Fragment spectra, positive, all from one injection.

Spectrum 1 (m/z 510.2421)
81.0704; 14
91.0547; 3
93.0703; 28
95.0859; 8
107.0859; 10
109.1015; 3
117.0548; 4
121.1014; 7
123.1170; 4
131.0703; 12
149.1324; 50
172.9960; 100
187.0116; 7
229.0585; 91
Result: Small ions: 149.1324 C11H17+, 131.0703 C6H11O3+, 121.1014 C9H13+, 107.0859 C8H11+, 95.0859 C7H11+, 93.0703 C7H9+, 81.0704 C6H9+. RT 10.9 min.

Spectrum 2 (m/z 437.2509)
81.0705; 3 "C6H9+"
93.0703; 3 "C7H9+"
95.0861; 4 "C7H11+"
107.0859; 3 "C8H11+"
109.1015; 3 "C8H13+"
113.0212; 4 "C3H6NaO3+"
121.1015; 3 "C9H13+"
133.1013; 3 "C10H13+"
135.1168; 3 "C10H15+"
155.0315; 11 "C5H8NaO4+"
157.0472; 14 "C5H10NaO4+"
347.2194; 7 "C19H32NaO4+ (loss of C3H6O3)"
349.2356; 5 "C19H34NaO4+ (loss of C3H4O3)"
437.2510; 100 "C22H38NaO7+ (precursor)"
Result: Ion formula probably C22H38NaO7+. (p = 0.72). RT 10.6 min.

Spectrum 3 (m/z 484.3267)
91.0547; 3
95.0860; 3
105.0703; 4
117.0551; 6 "C5H9O3+"
117.0701; 11 "C9H9+"
131.0704; 6 "C6H11O3+"
133.1014; 3
143.0856; 11 "C11H11+"
145.1012; 100 "C11H13+"
161.0958; 5 "C11H13O+"
185.1325; 9 "C14H17+"
227.2003; 4
228.2038; 4
229.2069; 3
Result: C26H46NO7+; most likely C26H42O7 as [M+NH4]+. No structure assigned. A better scan would help confirm this. (p = 0.87). RT 10.6 min.

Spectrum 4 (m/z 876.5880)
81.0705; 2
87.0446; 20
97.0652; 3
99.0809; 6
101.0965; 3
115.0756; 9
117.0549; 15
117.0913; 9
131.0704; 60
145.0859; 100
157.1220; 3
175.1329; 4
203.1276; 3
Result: Small ions: 145.0859 C7H13O3+, 131.0704 C6H11O3+, 117.0913 C6H13O2+, 117.0549 C5H9O3+, 115.0756 C6H11O2+, 99.0809 C6H11O+, 87.0446 C4H7O2+. RT 10.7 min.

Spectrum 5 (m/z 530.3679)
85.1017; 6 "C6H13+"
87.0446; 4 "C4H7O2+"
117.0549; 100 "C5H9O3+"
121.0650; 11 "C8H9O+"
135.0805; 6 "C9H11O+"
147.0804; 5 "C10H11O+"
149.0961; 6 "C10H13O+"
161.0810; 8 "C7H13O4+"
163.1117; 3
165.0910; 8 "C10H13O2+"
209.1169; 3
247.2056; 6 "C17H27O+"
291.2317; 13 "C19H31O2+"
530.3715; 8 "C28H52NO8+ (precursor)"
Result: [M+NH4]+ of C28H48O8; a weak lead is CCCCCCCCCc1ccc(OCCOCCOCCOCCOCCOCC(=O)OC)cc1 or something close to it. (p = 0.52). RT 10.9 min.
Structure candidates for C28H48O8 [M+NH4]+, most likely first: 27% CCCCCCCCCc1ccc(OCCOCCOCCOCCOCCOCC(=O)OC)cc1 | 9% CCCCCCC(C)(C)c1ccc(OCCOCCOCCOCCOCCOCC(=O)OC)cc1 (in silico) | 64% not listed

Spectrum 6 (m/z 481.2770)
81.0705; 4 "C6H9+"
95.0861; 6 "C7H11+"
107.0859; 5 "C8H11+"
109.1016; 4 "C8H13+"
119.0856; 4 "C9H11+"
121.1014; 5 "C9H13+"
133.1012; 4 "C10H13+"
147.1171; 4 "C11H15+"
155.0314; 10 "C5H8NaO4+"
157.0472; 14 "C5H10NaO4+"
199.0578; 5 "C7H12NaO5+"
349.2353; 6 "C19H34NaO4+ (loss of C5H8O4)"
449.2740; 6
481.2770; 100 "C24H42NaO8+ (precursor)"
Result: C24H42NaO8+; most likely C24H42O8 as [M+Na]+. No structure assigned. (p = 0.81). RT 10.7 min.

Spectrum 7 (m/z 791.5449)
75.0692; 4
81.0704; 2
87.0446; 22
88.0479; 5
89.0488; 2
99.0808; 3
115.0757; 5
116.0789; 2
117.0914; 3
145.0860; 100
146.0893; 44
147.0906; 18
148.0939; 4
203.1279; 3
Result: Small ions: 145.0860 C7H13O3+, 115.0757 C6H11O2+, 87.0446 C4H7O2+. RT 10.7 min.

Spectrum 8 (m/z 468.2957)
81.0705; 15 "C6H9+"
83.0861; 61 "C6H11+"
89.0602; 18
93.0703; 41 "C7H9+"
95.0860; 16 "C7H11+"
107.0859; 31 "C8H11+"
117.0549; 68 "C5H9O3+"
121.1013; 29 "C9H13+"
125.1326; 62 "C9H17+"
149.1325; 86 "C11H17+"
219.1014; 25 "C13H15O3+"
233.1172; 24 "C14H17O3+"
317.2111; 100 "C20H29O3+ (loss of C5H13NO4)"
373.2741; 15 "C24H37O3+ (loss of CH5NO4)"
Result: C25H42NO7+; most likely C25H38O7 as [M+NH4]+. No structure assigned. (p = 0.82). RT 10.8 min.

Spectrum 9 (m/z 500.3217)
81.0706; 5 "C6H9+"
95.0860; 6 "C7H11+"
103.0394; 7 "C4H7O3+"
107.0860; 5 "C8H11+"
109.1015; 6 "C8H13+"
117.0549; 100 "C5H9O3+"
119.0857; 6 "C9H11+"
121.1014; 6 "C9H13+"
133.1013; 5 "C10H13+"
147.0805; 26 "C10H11O+"
161.0810; 9 "C7H13O4+"
223.0959; 6 "C12H15O4+"
237.1118; 14 "C13H17O4+"
349.2375; 16 "C21H33O4+ (loss of C5H13NO4)"
Result: C26H46NO8+; most likely C26H42O8 as [M+NH4]+. No structure assigned. (p = 0.85). RT 10.7 min.

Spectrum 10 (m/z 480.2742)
95.0860; 5 "C7H11+"
105.0703; 100 "C8H9+"
107.0858; 5 "C8H11+"
109.1015; 5 "C8H13+"
117.0549; 48 "C5H9O3+"
119.0857; 5 "C9H11+"
121.1014; 5 "C9H13+"
133.1013; 5 "C10H13+"
147.0804; 7 "C10H11O+"
149.0962; 6 "C10H13O+"
177.0907; 5 "C11H13O2+"
255.1225; 31 "C13H19O5+"
331.1721; 5
332.1755; 6
Result: C29H38NO5+; most likely C29H34O5 as [M+NH4]+. No structure assigned. (p = 0.84). RT 10.8 min.

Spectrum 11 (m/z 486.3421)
85.1017; 7 "C6H13+"
117.0548; 100 "C5H9O3+"
121.0649; 17 "C8H9O+"
135.0804; 5 "C9H11O+"
147.0804; 4
147.1167; 23 "C11H15+"
149.0960; 4 "C10H13O+"
161.0809; 8 "C7H13O4+"
165.0910; 8 "C10H13O2+"
209.1171; 5 "C12H17O3+"
247.2054; 6 "C17H27O+"
291.2316; 8 "C19H31O2+ (loss of C7H17NO5)"
343.1750; 5 "C17H27O7+ (loss of C9H21N)"
486.3442; 4 "C26H48NO7+ (precursor)"
Result: [M+NH4]+ of C26H44O7; a weak lead is CCCCCCCCCc1ccc(OCCOCCOCCOCCOCC(=O)OC)cc1 or something close to it. (p = 0.51). RT 10.9 min.

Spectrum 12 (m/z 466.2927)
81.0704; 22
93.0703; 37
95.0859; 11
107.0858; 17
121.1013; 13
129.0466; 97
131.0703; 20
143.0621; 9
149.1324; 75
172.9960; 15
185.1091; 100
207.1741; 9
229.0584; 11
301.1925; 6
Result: Tentative formulas, best first: C22H45NO7P+, score 0.83. Under C22H45NO7P+: peaks explained: 301.1925 C16H30O3P+, 207.1741 C14H23O+, 149.1324 C11H17+, 131.0703 C6H11O3+, 121.1013 C9H13+, 107.0858 C8H11+, 95.0859 C7H11+, 93.0703 C7H9+, 81.0704 C6H9+. RT 10.9 min.

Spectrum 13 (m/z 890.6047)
87.0446; 13 "C4H7O2+"
115.0756; 2
117.0912; 3
131.0704; 28 "C6H11O3+"
145.0859; 100 "C7H13O3+"
203.1277; 3
Result: Ion formula probably C43H88NO17+. (p = 0.58). RT 10.8 min.

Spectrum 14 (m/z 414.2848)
95.0860; 28 "C7H11+"
213.1636; 30 "C16H21+"
227.1794; 37 "C17H23+ (loss of C5H17NO6)"
245.1899; 34
255.1742; 44
273.1848; 100
277.2172; 30 "C18H29O2+ (loss of C4H11NO4)"
283.1691; 28 "C19H23O2+ (loss of C3H17NO4)"
287.2005; 66 "C19H27O2+ (loss of C3H13NO4)"
305.2116; 96 "C19H29O3+ (loss of C3H11NO3)"
315.1958; 55 "C20H27O3+ (loss of C2H13NO3)"
333.2069; 40 "C20H29O4+ (loss of C2H11NO2)"
347.2230; 32 "C21H31O4+ (loss of CH9NO2)"
383.2429; 73 "C21H35O6+ (loss of CH5N)"
Result: C22H40NO6+; most likely C22H36O6 as [M+NH4]+. No structure assigned. (p = 0.72). RT 10.7 min.

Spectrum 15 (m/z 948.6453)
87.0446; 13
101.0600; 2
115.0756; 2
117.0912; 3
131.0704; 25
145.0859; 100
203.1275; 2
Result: Small ions: 145.0859 C7H13O3+, 131.0704 C6H11O3+, 87.0446 C4H7O2+. RT 10.9 min.

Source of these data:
Source given for the study: environmental samples
Acquired on: Q Exactive
Preparation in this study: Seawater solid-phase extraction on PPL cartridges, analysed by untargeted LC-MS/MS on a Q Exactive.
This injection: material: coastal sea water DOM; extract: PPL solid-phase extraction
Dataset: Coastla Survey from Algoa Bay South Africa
